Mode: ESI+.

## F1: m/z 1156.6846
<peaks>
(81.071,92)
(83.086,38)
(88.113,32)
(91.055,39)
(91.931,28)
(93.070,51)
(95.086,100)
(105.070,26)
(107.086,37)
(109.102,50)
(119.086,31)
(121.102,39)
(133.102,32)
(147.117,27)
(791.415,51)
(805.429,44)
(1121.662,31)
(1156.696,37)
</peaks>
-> Fragments with one fitting formula: 147.117 C11H15+, 133.102 C10H13+, 121.102 C9H13+, 119.086 C9H11+, 109.102 C8H13+, 107.086 C8H11+, 105.070 C8H9+, 95.086 C7H11+, 93.070 C7H9+, 91.055 C7H7+, 88.113 C5H14N+, 83.086 C6H11+, 81.071 C6H9+. Possible markers: 91.055 (benzyl or tropylium). Formula: undetermined. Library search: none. Elutes at 13.9 min.

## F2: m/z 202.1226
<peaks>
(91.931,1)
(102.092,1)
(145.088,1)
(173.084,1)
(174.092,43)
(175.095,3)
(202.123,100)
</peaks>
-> Tentatively 6-ethoxy-2,4-dimethylquinoline, CCOc1ccc2nc(C)cc(C)c2c1 (C13H15NO, [M+H]+). (p = 0.66). Elutes at 14.0 min.
Peak formulas, by exact mass: 174.092 C11H12NO+ (loss of C2H4); 202.123 C13H16NO+ precursor
Ranked candidates for C13H15NO [M+H]+: 6-ethoxy-2,4-dimethylquinoline, CCOc1ccc2nc(C)cc(C)c2c1, p=66%; not listed, p=34%

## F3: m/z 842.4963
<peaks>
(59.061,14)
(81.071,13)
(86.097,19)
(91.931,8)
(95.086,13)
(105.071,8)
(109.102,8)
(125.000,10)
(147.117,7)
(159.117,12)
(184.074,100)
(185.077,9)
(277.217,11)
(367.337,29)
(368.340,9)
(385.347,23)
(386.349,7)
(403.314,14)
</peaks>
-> Fragments with one fitting formula: 159.117 C12H15+, 147.117 C11H15+, 109.102 C8H13+, 105.071 C8H9+, 95.086 C7H11+, 86.097 C5H12N+, 81.071 C6H9+, 59.061 C2H7N2+. Formula: undetermined. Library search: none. Elutes at 14.0 min.

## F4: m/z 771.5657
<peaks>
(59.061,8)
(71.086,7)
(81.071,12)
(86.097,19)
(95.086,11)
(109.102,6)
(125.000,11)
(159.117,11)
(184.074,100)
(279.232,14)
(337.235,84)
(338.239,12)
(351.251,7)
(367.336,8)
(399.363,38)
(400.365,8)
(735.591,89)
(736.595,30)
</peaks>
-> Mass differences fit HCl to 735.591. Fragments with one fitting formula: 159.117 C12H15+, 109.102 C8H13+, 95.086 C7H11+, 86.097 C5H12N+, 81.071 C6H9+, 71.086 C5H11+, 59.061 C2H7N2+. Formula: undetermined. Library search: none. Elutes at 14.0 min.

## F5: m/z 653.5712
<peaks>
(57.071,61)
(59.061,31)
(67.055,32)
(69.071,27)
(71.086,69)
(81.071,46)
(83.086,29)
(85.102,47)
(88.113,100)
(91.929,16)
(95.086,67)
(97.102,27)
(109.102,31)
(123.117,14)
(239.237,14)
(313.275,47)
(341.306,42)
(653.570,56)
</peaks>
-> Ion formula probably C40H77O6+. (p = 0.53). Elutes at 14.0 min.
Peak formulas, by exact mass: 57.071 C4H9+; 67.055 C5H7+; 69.071 C5H9+; 71.086 C5H11+; 81.071 C6H9+; 83.086 C6H11+; 85.102 C6H13+; 95.086 C7H11+; 97.102 C7H13+; 109.102 C8H13+; 123.117 C9H15+; 239.237 C16H31O+; 313.275 C19H37O3+; 341.306 C21H41O3+; 653.570 C40H77O6+ precursor

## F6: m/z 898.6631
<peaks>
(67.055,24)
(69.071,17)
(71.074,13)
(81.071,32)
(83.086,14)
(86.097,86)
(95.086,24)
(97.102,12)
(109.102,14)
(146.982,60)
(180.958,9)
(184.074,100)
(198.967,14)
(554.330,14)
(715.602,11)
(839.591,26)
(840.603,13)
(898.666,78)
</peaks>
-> Mass differences fit C3H9N to 839.591. Fragments with one fitting formula: 109.102 C8H13+, 97.102 C7H13+, 95.086 C7H11+, 86.097 C5H12N+, 83.086 C6H11+, 81.071 C6H9+, 69.071 C5H9+, 67.055 C5H7+. Formula: undetermined. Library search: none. Elutes at 14.0 min.

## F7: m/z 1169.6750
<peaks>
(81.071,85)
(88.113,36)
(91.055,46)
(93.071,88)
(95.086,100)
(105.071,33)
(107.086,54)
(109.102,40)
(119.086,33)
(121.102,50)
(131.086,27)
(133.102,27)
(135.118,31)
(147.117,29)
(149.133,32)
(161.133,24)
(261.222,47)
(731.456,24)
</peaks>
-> Fragments with one fitting formula: 161.133 C12H17+, 149.133 C11H17+, 147.117 C11H15+, 135.118 C10H15+, 133.102 C10H13+, 131.086 C10H11+, 121.102 C9H13+, 119.086 C9H11+, 109.102 C8H13+, 107.086 C8H11+, 105.071 C8H9+, 95.086 C7H11+, 93.071 C7H9+, 91.055 C7H7+, 88.113 C5H14N+, 81.071 C6H9+. Possible markers: 91.055 (benzyl or tropylium). Formula: undetermined. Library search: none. Elutes at 14.0 min.

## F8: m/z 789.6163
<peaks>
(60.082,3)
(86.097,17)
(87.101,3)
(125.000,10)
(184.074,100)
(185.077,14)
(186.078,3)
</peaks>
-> Tentatively the lipid PC 36:1 (C44H86NO8P, [M+H]+). The selected precursor is its M+1 isotope peak. (p = 0.61). Elutes at 14.0 min.

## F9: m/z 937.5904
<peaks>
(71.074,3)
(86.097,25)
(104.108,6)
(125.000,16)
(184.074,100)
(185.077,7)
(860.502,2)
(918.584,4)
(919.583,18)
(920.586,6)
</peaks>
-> Ion formula probably C50H86N2O12P+. Likely class: Glycerophospholipids. (p = 0.61). Elutes at 14.1 min.
Peak formulas, by exact mass: 86.097 C5H12N+; 104.108 C5H14NO+; 125.000 C2H6O4P+; 919.583 C50H84N2O11P+ (loss of H2O)

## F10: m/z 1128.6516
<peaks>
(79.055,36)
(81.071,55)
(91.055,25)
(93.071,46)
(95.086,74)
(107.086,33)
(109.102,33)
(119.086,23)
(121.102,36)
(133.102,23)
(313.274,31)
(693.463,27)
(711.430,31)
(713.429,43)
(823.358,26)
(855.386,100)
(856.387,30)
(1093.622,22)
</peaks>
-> Mass differences fit H2O + NH3 to 1093.622. Fragments with one fitting formula: 133.102 C10H13+, 121.102 C9H13+, 119.086 C9H11+, 109.102 C8H13+, 107.086 C8H11+, 95.086 C7H11+, 93.071 C7H9+, 91.055 C7H7+, 81.071 C6H9+, 79.055 C6H7+. Possible markers: 91.055 (benzyl or tropylium). Formula: undetermined. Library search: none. Elutes at 14.1 min.

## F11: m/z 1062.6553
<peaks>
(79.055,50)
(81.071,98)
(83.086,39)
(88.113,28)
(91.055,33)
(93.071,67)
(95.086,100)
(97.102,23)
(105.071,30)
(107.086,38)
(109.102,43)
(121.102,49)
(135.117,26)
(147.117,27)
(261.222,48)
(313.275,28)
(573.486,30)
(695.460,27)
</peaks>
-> Fragments with one fitting formula: 147.117 C11H15+, 135.117 C10H15+, 121.102 C9H13+, 109.102 C8H13+, 107.086 C8H11+, 105.071 C8H9+, 97.102 C7H13+, 95.086 C7H11+, 93.071 C7H9+, 91.055 C7H7+, 88.113 C5H14N+, 83.086 C6H11+, 81.071 C6H9+, 79.055 C6H7+. Possible markers: 91.055 (benzyl or tropylium). Formula: undetermined. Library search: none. Elutes at 14.1 min.

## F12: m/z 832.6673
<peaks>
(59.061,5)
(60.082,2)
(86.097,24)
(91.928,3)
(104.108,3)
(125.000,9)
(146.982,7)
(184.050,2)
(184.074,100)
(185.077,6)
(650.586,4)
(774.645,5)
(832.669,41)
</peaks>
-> Fragments with one fitting formula: 86.097 C5H12N+, 59.061 C2H7N2+. Formula: undetermined. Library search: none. Elutes at 14.1 min.

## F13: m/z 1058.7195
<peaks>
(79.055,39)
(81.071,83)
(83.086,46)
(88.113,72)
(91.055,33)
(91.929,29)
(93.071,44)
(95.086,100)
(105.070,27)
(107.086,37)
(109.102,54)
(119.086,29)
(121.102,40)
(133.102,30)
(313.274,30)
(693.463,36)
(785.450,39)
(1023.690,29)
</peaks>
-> Mass differences fit H2O + NH3 to 1023.690. Fragments with one fitting formula: 133.102 C10H13+, 121.102 C9H13+, 119.086 C9H11+, 109.102 C8H13+, 107.086 C8H11+, 105.070 C8H9+, 95.086 C7H11+, 93.071 C7H9+, 91.055 C7H7+, 88.113 C5H14N+, 83.086 C6H11+, 81.071 C6H9+, 79.055 C6H7+. Possible markers: 91.055 (benzyl or tropylium). Formula: undetermined. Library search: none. Elutes at 14.1 min.

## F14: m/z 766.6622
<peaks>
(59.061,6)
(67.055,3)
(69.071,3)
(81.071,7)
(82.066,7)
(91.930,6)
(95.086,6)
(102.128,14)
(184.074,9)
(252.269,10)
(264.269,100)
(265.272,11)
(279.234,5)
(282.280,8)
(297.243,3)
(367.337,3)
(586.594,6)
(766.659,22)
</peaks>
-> Likely the lipid HexCer 40:1;O2 (C46H89NO8, [M+H-H2O]+). (p = 0.81). Elutes at 14.1 min.
Peak formulas, by exact mass: 81.071 C6H9+; 82.066 C5H8N+; 95.086 C7H11+; 102.128 C6H16N+; 252.269 C17H34N+; 264.269 C18H34N+; 279.234 C18H31O2+; 282.280 C18H36NO+; 586.594 C40H76NO+ (loss of C6H12O6); 766.659 C46H88NO7+ precursor

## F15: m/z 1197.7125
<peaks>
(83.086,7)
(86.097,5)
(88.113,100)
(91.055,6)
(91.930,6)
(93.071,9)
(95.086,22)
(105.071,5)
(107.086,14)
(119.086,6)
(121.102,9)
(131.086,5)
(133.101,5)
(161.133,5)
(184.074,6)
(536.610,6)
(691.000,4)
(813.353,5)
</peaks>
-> Fragments with one fitting formula: 133.101 C10H13+, 121.102 C9H13+, 119.086 C9H11+, 107.086 C8H11+, 105.071 C8H9+, 95.086 C7H11+, 93.071 C7H9+, 91.055 C7H7+, 88.113 C5H14N+, 83.086 C6H11+. Formula: undetermined. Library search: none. Elutes at 14.1 min.

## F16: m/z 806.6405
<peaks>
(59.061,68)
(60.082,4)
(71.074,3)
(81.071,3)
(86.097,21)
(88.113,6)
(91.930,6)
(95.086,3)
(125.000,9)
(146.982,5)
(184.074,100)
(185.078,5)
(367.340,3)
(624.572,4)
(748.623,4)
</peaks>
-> Ion formula probably C46H90NNaO6P+. Another ion of the same compound would help confirm this. (p = 0.58). Elutes at 14.1 min.
Peak formulas, by exact mass: 86.097 C5H12N+; 88.113 C5H14N+; 146.982 C2H5NaO4P+; 624.572 C40H75NNaO2+ (loss of C6H15O4P)

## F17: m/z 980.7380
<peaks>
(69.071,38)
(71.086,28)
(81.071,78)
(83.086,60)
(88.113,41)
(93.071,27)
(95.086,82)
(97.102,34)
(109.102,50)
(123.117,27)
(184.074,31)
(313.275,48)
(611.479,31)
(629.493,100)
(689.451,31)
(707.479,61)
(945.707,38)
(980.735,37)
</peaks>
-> Mass differences fit H2O + NH3 to 945.707. Fragments with one fitting formula: 123.117 C9H15+, 109.102 C8H13+, 97.102 C7H13+, 95.086 C7H11+, 93.071 C7H9+, 88.113 C5H14N+, 83.086 C6H11+, 81.071 C6H9+, 71.086 C5H11+, 69.071 C5H9+. Formula: undetermined. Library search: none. Elutes at 14.1 min.

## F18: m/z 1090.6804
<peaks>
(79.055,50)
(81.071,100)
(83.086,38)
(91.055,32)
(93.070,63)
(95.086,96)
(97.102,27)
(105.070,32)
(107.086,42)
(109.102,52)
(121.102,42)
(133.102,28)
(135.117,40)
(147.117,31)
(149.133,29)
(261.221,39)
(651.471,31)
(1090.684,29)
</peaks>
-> Fragments with one fitting formula: 149.133 C11H17+, 147.117 C11H15+, 135.117 C10H15+, 133.102 C10H13+, 121.102 C9H13+, 109.102 C8H13+, 107.086 C8H11+, 105.070 C8H9+, 97.102 C7H13+, 95.086 C7H11+, 93.070 C7H9+, 91.055 C7H7+, 83.086 C6H11+, 81.071 C6H9+, 79.055 C6H7+. Possible markers: 91.055 (benzyl or tropylium). Formula: undetermined. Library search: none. Elutes at 14.1 min.

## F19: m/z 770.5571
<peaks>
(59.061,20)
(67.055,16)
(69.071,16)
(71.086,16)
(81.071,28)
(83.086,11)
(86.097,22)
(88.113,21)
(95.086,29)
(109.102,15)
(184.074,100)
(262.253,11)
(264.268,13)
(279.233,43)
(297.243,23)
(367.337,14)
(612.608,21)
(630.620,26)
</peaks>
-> Fragments with one fitting formula: 109.102 C8H13+, 95.086 C7H11+, 88.113 C5H14N+, 86.097 C5H12N+, 83.086 C6H11+, 81.071 C6H9+, 71.086 C5H11+, 69.071 C5H9+, 67.055 C5H7+, 59.061 C2H7N2+. Formula: undetermined. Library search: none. Elutes at 14.1 min.

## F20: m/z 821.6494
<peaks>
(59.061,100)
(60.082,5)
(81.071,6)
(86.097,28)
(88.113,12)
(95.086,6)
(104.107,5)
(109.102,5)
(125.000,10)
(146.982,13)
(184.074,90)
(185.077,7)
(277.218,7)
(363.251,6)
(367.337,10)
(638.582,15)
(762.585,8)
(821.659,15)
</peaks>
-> Tentatively the lipid SM 41:2;O2 (C46H91N2O6P, [M+Na]+). (p = 0.59). Elutes at 14.2 min.
Peak formulas, by exact mass: 59.061 C2H7N2+; 60.082 C3H10N+; 81.071 C6H9+; 86.097 C5H12N+; 88.113 C5H14N+; 95.086 C7H11+; 104.107 C5H14NO+; 109.102 C8H13+; 146.982 C2H5NaO4P+; 277.218 C18H29O2+; 762.585 C43H82NNaO6P+ (loss of C3H9N); 821.659 C46H91N2NaO6P+ precursor

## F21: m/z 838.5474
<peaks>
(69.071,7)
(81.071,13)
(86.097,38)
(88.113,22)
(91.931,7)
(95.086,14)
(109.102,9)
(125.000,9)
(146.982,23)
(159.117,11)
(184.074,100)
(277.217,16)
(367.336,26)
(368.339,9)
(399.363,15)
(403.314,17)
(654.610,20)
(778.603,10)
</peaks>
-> Fragments with one fitting formula: 159.117 C12H15+, 109.102 C8H13+, 95.086 C7H11+, 88.113 C5H14N+, 86.097 C5H12N+, 81.071 C6H9+, 69.071 C5H9+. Formula: undetermined. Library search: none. Elutes at 14.2 min.

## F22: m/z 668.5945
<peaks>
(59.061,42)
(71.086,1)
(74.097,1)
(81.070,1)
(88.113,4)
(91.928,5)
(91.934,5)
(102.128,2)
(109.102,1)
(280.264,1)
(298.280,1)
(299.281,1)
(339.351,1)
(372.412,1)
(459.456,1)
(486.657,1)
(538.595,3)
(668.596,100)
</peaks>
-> Composition C42H79NNaO3+; not identified further. Another ion of the same compound would help confirm this. Elutes at 14.2 min.

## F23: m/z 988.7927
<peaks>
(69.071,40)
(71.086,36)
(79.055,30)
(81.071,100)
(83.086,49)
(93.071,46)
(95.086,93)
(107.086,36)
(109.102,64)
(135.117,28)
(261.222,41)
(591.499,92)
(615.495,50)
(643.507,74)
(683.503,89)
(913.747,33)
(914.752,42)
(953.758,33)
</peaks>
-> Mass differences fit H2O + NH3 to 953.758. Fragments with one fitting formula: 135.117 C10H15+, 109.102 C8H13+, 107.086 C8H11+, 95.086 C7H11+, 93.071 C7H9+, 83.086 C6H11+, 81.071 C6H9+, 79.055 C6H7+, 71.086 C5H11+, 69.071 C5H9+. Formula: undetermined. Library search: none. Elutes at 14.2 min.

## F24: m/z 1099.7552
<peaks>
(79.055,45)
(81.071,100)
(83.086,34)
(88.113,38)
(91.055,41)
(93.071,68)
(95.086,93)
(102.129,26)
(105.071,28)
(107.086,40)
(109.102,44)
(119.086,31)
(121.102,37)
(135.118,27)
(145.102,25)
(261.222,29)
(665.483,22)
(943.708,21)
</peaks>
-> Fragments with one fitting formula: 145.102 C11H13+, 135.118 C10H15+, 121.102 C9H13+, 119.086 C9H11+, 109.102 C8H13+, 107.086 C8H11+, 105.071 C8H9+, 102.129 C6H16N+, 95.086 C7H11+, 93.071 C7H9+, 91.055 C7H7+, 88.113 C5H14N+, 83.086 C6H11+, 81.071 C6H9+, 79.055 C6H7+. Possible markers: 91.055 (benzyl or tropylium). Formula: undetermined. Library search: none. Elutes at 14.2 min.

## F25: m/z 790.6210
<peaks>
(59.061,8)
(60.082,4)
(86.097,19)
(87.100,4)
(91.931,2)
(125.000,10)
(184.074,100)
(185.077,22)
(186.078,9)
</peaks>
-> Tentatively the lipid PC 36:1 (C44H86NO8P, [M+H]+). The selected precursor is its M+2 isotope peak. (p = 0.56). Elutes at 14.2 min.

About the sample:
Sample origin: Homo sapiens
Instrument: Q-Exactive
Preparation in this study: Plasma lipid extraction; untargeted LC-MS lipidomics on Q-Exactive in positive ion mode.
Clinical group: early-stage lung cancer
Material: plasma
Method: positive mode LC-MS, Q-Exactive
Study: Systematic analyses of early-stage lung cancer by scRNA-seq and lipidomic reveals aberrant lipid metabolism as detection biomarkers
